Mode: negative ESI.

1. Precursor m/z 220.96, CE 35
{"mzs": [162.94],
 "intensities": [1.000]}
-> Tentative composition C8H5Cl2O3-. The selected precursor is its M+2 isotope peak. It comes off at 13.9 min.

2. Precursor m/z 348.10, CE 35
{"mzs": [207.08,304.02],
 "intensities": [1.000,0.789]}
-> Tentative composition C16H18N3O4S-. A better scan would help confirm this. It comes off at 13.9 min.

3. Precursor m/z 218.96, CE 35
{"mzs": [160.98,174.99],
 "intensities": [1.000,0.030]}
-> Tentative composition C8H5Cl2O3-. A better scan would help confirm this. It comes off at 13.9 min.

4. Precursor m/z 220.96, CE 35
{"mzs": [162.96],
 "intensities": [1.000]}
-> Ion formula C8H5Cl2O3-; adduct and structure open. The selected precursor is its M+2 isotope peak. It comes off at 13.9 min.

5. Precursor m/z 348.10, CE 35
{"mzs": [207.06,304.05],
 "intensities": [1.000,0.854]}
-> [M-H]- of C16H19N3O4S; a weak lead is Ampicillin, CC1(C)SC2C(NC(=O)C(N)c3ccccc3)C(=O)N2C1C(=O)O or something close to it. A better scan would help confirm this. It comes off at 13.9 min.
Structure candidates for C16H19N3O4S [M-H]-, most likely first: Ampicillin, CC1(C)SC2C(NC(=O)C(N)c3ccccc3)C(=O)N2C1C(=O)O (0.56); CC1(C)SC2CN(NC(=O)Cc3ccccc3)C(=O)N2C1C(=O)O (0.06); Penicillin T, CC1(C)SC2C(NC(=O)Cc3ccc(N)cc3)C(=O)N2C1C(=O)O (0.06); cephradine, CC1=C(C(=O)O)N2C(=O)C(NC(=O)C(N)C3=CCC=CC3)C2SC1 (0.04); other (0.28)

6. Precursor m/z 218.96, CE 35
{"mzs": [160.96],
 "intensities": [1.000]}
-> Tentatively 2,4-Dichlorophenoxyacetic acid, O=C(O)COc1ccc(Cl)cc1Cl (C8H6Cl2O3, [M-H]-). It comes off at 13.9 min.

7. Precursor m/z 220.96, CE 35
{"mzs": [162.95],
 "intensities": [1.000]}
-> Ion formula C8H5Cl2O3-; adduct and structure open. The selected precursor is its M+2 isotope peak. It comes off at 14.0 min.

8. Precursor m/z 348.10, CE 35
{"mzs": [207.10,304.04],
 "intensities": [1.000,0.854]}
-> [M-H]- of C16H19N3O4S; a weak lead is Ampicillin, CC1(C)SC2C(NC(=O)C(N)c3ccccc3)C(=O)N2C1C(=O)O or something close to it. A better scan would help confirm this. It comes off at 14.0 min.
Structure candidates for C16H19N3O4S [M-H]-, most likely first: Ampicillin, CC1(C)SC2C(NC(=O)C(N)c3ccccc3)C(=O)N2C1C(=O)O (0.56); CC1(C)SC2CN(NC(=O)Cc3ccccc3)C(=O)N2C1C(=O)O (0.06); Penicillin T, CC1(C)SC2C(NC(=O)Cc3ccc(N)cc3)C(=O)N2C1C(=O)O (0.06); cephradine, CC1=C(C(=O)O)N2C(=O)C(NC(=O)C(N)C3=CCC=CC3)C2SC1 (0.04); other (0.28)

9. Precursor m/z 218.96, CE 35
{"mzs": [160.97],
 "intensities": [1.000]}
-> Tentative composition C8H5Cl2O3-. It comes off at 14.0 min.

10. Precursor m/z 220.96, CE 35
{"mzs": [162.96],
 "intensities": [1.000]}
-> Ion formula C8H5Cl2O3-; adduct and structure open. The selected precursor is its M+2 isotope peak. It comes off at 14.0 min.

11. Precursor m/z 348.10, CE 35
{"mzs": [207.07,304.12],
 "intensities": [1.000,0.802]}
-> Tentative composition C16H18N3O4S-. A better scan would help confirm this. It comes off at 14.0 min.

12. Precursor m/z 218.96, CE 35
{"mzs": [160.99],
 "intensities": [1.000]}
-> Tentative composition C8H5Cl2O3-. A better scan would help confirm this. It comes off at 14.0 min.

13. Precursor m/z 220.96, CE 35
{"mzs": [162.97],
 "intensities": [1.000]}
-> Ion formula C8H5Cl2O3-; adduct and structure open. The selected precursor is its M+2 isotope peak. It comes off at 14.0 min.

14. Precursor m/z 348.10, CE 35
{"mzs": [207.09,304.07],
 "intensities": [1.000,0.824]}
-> [M-H]- of C16H19N3O4S; a weak lead is Ampicillin, CC1(C)SC2C(NC(=O)C(N)c3ccccc3)C(=O)N2C1C(=O)O or something close to it. A better scan would help confirm this. It comes off at 14.0 min.
Structure candidates for C16H19N3O4S [M-H]-, most likely first: Ampicillin, CC1(C)SC2C(NC(=O)C(N)c3ccccc3)C(=O)N2C1C(=O)O (0.56); CC1(C)SC2CN(NC(=O)Cc3ccccc3)C(=O)N2C1C(=O)O (0.06); Penicillin T, CC1(C)SC2C(NC(=O)Cc3ccc(N)cc3)C(=O)N2C1C(=O)O (0.06); cephradine, CC1=C(C(=O)O)N2C(=O)C(NC(=O)C(N)C3=CCC=CC3)C2SC1 (0.04); other (0.28)

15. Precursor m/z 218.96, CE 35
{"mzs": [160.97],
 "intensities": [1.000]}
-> Tentative composition C8H5Cl2O3-. It comes off at 14.0 min.

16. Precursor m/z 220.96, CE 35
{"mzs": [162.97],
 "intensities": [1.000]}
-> Ion formula C8H5Cl2O3-; adduct and structure open. The selected precursor is its M+2 isotope peak. It comes off at 14.0 min.

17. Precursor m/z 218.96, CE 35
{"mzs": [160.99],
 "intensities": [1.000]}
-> Tentative composition C8H5Cl2O3-. A better scan would help confirm this. It comes off at 14.1 min.

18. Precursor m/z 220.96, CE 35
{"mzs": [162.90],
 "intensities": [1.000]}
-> Tentative composition C8H5Cl2O3-. The selected precursor is its M+2 isotope peak. It comes off at 14.1 min.

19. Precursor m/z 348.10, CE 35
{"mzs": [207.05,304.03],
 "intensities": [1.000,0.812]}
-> [M-H]- of C16H19N3O4S; a weak lead is Ampicillin, CC1(C)SC2C(NC(=O)C(N)c3ccccc3)C(=O)N2C1C(=O)O or something close to it. A better scan would help confirm this. It comes off at 14.1 min.
Structure candidates for C16H19N3O4S [M-H]-, most likely first: Ampicillin, CC1(C)SC2C(NC(=O)C(N)c3ccccc3)C(=O)N2C1C(=O)O (0.56); CC1(C)SC2CN(NC(=O)Cc3ccccc3)C(=O)N2C1C(=O)O (0.06); Penicillin T, CC1(C)SC2C(NC(=O)Cc3ccc(N)cc3)C(=O)N2C1C(=O)O (0.06); cephradine, CC1=C(C(=O)O)N2C(=O)C(NC(=O)C(N)C3=CCC=CC3)C2SC1 (0.04); other (0.28)

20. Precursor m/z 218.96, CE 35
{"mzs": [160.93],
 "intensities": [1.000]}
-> Tentative composition C8H5Cl2O3-. A better scan would help confirm this. It comes off at 14.1 min.

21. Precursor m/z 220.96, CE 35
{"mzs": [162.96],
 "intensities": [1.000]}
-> Ion formula C8H5Cl2O3-; adduct and structure open. The selected precursor is its M+2 isotope peak. It comes off at 14.1 min.

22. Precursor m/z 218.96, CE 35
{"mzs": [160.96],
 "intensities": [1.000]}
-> Tentatively 2,4-Dichlorophenoxyacetic acid, O=C(O)COc1ccc(Cl)cc1Cl (C8H6Cl2O3, [M-H]-). It comes off at 14.1 min.

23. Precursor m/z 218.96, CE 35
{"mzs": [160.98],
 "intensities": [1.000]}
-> Tentative composition C8H5Cl2O3-. A better scan would help confirm this. It comes off at 14.2 min.

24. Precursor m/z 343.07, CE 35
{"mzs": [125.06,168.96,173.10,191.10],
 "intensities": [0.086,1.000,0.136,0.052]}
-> Tentative composition C14H15O10-. A better scan would help confirm this. It comes off at 14.2 min.
Structure candidates for C14H16O10 [M-H]-, most likely first: Theogallin, O=C(OC1CC(O)(C(=O)O)CC(O)C1O)c1cc(O)c(O)c(O)c1 (0.21); 4-O-Galloylquinic acid, O=C(OC1C(O)CC(O)(C(=O)O)CC1O)c1cc(O)c(O)c(O)c1 (0.03); other (0.76)

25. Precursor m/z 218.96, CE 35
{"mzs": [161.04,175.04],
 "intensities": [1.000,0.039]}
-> Ion formula C8H5Cl2O3-; adduct and structure open. A better scan would help confirm this. It comes off at 14.2 min.

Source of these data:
Listed for the study as a whole: Jatropha curcas, blank sample
MS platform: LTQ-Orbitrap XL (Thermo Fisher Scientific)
Run details: organism: Jatropha curcas; isolate: KDRI2022_SE15_JC0001; dev stage: stage 1 (female flower-buds)
Dataset: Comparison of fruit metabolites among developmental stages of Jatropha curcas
